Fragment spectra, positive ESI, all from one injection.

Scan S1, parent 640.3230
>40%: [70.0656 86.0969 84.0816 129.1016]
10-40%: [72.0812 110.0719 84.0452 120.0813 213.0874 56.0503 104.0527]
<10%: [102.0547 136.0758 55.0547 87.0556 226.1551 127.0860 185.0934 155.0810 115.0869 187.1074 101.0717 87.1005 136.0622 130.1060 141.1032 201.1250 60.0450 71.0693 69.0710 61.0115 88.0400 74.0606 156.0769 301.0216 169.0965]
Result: Low-mass fragments fit 120.0813 C8H10N+, 110.0719 C5H8N3+, 87.0556 C3H7N2O+, 86.0969 C5H12N+, 84.0816 C5H10N+, 84.0452 C4H6NO+, 72.0812 C4H10N+, 70.0656 C4H8N+, 56.0503 C3H6N+, 55.0547 C4H7+.

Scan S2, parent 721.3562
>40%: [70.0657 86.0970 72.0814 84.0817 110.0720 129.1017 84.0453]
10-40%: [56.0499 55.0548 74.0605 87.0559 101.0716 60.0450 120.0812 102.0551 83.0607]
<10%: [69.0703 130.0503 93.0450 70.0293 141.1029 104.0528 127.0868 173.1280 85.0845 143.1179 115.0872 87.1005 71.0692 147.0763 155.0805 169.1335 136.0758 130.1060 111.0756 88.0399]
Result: Low-mass fragments fit 141.1029 C7H13N2O+, 130.0503 C5H8NO3+, 127.0868 C6H11N2O+, 120.0812 C8H10N+, 110.0720 C5H8N3+, 102.0551 C4H8NO2+, 101.0716 C4H9N2O+, 93.0450 C5H5N2+, 87.0559 C3H7N2O+, 86.0970 C5H12N+, 84.0817 C5H10N+, 84.0453 C4H6NO+, 83.0607 C4H7N2+, 74.0605 C3H8NO+, 72.0814 C4H10N+, 70.0657 C4H8N+, 70.0293 C3H4NO+, 69.0703 C5H9+, 60.0450 C2H6NO+, 56.0499 C3H6N+, 55.0548 C4H7+.

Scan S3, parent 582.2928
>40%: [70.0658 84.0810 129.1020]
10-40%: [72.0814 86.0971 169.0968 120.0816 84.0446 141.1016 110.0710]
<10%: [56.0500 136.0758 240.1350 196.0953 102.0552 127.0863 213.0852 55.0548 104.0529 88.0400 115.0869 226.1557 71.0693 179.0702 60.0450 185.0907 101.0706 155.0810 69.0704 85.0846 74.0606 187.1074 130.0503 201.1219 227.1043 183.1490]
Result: Low-mass fragments fit 120.0816 C8H10N+, 102.0552 C4H8NO2+, 86.0971 C5H12N+, 84.0810 C5H10N+, 84.0446 C4H6NO+, 72.0814 C4H10N+, 70.0658 C4H8N+, 56.0500 C3H6N+.

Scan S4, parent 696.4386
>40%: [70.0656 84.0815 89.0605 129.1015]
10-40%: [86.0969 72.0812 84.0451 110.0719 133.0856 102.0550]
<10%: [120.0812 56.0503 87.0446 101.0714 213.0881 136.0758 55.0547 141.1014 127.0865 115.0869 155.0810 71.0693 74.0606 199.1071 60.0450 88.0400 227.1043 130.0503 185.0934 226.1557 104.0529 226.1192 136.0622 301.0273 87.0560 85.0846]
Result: Best ion formula, uncertain: C30H66NO16+.
Fragment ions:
m/z 133.0856 C6H13O3+
m/z 89.0605 C4H9O2+
m/z 87.0446 C4H7O2+
m/z 55.0547 C4H7+

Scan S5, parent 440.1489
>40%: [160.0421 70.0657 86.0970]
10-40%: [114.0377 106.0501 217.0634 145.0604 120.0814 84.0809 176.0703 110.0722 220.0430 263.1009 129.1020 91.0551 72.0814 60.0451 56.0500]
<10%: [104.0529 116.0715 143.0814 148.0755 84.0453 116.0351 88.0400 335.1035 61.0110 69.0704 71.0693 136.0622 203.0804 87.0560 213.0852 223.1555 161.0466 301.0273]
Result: Low-mass fragments fit 120.0814 C8H10N+, 116.0715 C5H10NO2+, 106.0501 C3H8NO3+, 91.0551 C7H7+, 86.0970 C5H12N+, 84.0809 C5H10N+, 84.0453 C4H6NO+, 72.0814 C4H10N+, 70.0657 C4H8N+, 60.0451 C2H6NO+, 56.0500 C3H6N+.

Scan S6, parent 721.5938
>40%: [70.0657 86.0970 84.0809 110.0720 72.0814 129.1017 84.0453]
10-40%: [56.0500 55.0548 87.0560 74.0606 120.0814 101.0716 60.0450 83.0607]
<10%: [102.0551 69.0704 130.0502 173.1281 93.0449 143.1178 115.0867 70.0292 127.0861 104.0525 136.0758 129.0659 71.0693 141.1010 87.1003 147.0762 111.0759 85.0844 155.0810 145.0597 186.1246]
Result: Low-mass fragments fit 130.0502 C5H8NO3+, 120.0814 C8H10N+, 115.0867 C5H11N2O+, 110.0720 C5H8N3+, 102.0551 C4H8NO2+, 101.0716 C4H9N2O+, 93.0449 C5H5N2+, 87.0560 C3H7N2O+, 86.0970 C5H12N+, 84.0809 C5H10N+, 84.0453 C4H6NO+, 83.0607 C4H7N2+, 74.0606 C3H8NO+, 72.0814 C4H10N+, 70.0657 C4H8N+, 70.0292 C3H4NO+, 69.0704 C5H9+, 60.0450 C2H6NO+, 56.0500 C3H6N+, 55.0548 C4H7+.

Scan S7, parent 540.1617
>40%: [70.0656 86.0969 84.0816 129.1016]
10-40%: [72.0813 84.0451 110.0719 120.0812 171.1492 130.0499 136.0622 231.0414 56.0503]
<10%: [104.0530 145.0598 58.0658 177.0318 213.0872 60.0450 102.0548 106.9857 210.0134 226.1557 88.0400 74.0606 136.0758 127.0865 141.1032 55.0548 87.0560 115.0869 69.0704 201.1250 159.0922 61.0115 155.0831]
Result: Low-mass fragments fit 136.0622 C5H6N5+, 130.0499 C5H8NO3+, 120.0812 C8H10N+, 110.0719 C5H8N3+, 102.0548 C4H8NO2+, 88.0400 C3H6NO2+, 86.0969 C5H12N+, 84.0816 C5H10N+, 84.0451 C4H6NO+, 74.0606 C3H8NO+, 72.0813 C4H10N+, 70.0656 C4H8N+, 60.0450 C2H6NO+, 58.0658 C3H8N+, 56.0503 C3H6N+.

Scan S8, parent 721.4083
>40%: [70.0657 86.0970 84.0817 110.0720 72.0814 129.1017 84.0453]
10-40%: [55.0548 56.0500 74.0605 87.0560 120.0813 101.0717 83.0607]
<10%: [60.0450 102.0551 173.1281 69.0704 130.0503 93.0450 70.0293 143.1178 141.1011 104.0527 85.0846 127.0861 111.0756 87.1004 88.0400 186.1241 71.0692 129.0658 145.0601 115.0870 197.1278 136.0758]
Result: Low-mass fragments fit 130.0503 C5H8NO3+, 120.0813 C8H10N+, 110.0720 C5H8N3+, 102.0551 C4H8NO2+, 101.0717 C4H9N2O+, 93.0450 C5H5N2+, 87.0560 C3H7N2O+, 86.0970 C5H12N+, 84.0817 C5H10N+, 84.0453 C4H6NO+, 83.0607 C4H7N2+, 74.0605 C3H8NO+, 72.0814 C4H10N+, 70.0657 C4H8N+, 70.0293 C3H4NO+, 69.0704 C5H9+, 60.0450 C2H6NO+, 56.0500 C3H6N+, 55.0548 C4H7+.

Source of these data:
Study organism: Rattus norvegicus
MS platform: Thermo Q Exactive HF-X Orbitrap
This injection: method: positive ion mode, reversed phase HSS T3; material: Rat H9C2 cell line; chromatography: Reversed phase; ACQUITY UPLC HSS T3 (100 x 2.1mm,1.8um)
Study: The metabolic effects of succinylation and desuccinylation of HADHB at lysine 292
